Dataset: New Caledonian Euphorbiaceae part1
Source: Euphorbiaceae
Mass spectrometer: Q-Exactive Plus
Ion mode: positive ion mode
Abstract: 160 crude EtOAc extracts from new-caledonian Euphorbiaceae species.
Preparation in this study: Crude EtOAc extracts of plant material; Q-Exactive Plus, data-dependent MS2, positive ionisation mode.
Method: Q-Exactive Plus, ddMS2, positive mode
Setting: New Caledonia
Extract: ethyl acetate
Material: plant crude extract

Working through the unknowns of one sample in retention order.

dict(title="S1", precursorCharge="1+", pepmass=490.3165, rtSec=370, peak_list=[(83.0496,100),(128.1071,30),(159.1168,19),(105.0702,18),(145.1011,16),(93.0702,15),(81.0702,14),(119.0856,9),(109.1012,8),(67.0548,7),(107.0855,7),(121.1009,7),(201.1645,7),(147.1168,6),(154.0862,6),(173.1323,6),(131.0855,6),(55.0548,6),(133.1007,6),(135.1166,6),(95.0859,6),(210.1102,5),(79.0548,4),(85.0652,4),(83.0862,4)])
Fragments with one fitting formula: 173.1323 C13H17+, 159.1168 C12H15+, 154.0862 C8H12NO2+, 147.1168 C11H15+, 145.1011 C11H13+, 131.0855 C10H11+, 128.1071 C7H14NO+, 119.0856 C9H11+, 109.1012 C8H13+, 107.0855 C8H11+, 105.0702 C8H9+, 95.0859 C7H11+, 93.0702 C7H9+, 83.0496 C5H7O+, 81.0702 C6H9+.

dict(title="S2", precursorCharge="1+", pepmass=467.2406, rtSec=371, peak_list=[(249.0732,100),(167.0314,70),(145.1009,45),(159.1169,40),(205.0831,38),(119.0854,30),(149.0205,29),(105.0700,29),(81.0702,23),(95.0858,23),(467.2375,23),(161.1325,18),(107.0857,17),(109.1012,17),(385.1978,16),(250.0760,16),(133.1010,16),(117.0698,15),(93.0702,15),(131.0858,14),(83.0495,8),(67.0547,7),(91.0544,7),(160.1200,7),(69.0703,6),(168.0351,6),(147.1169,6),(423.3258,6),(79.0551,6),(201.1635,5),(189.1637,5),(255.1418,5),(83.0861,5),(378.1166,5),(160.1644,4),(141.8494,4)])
Fragments with one fitting formula: 161.1325 C12H17+, 159.1169 C12H15+, 147.1169 C11H15+, 145.1009 C11H13+, 131.0858 C10H11+, 119.0854 C9H11+, 117.0698 C9H9+, 109.1012 C8H13+, 107.0857 C8H11+, 105.0700 C8H9+, 95.0858 C7H11+, 93.0702 C7H9+, 91.0544 C7H7+, 83.0495 C5H7O+, 81.0702 C6H9+, 69.0703 C5H9+, 67.0547 C5H7+.

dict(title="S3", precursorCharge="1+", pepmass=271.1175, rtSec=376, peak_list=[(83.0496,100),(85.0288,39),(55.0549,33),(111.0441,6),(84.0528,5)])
Fragments with one fitting formula: 111.0441 C6H7O2+, 85.0288 C4H5O2+, 83.0496 C5H7O+.
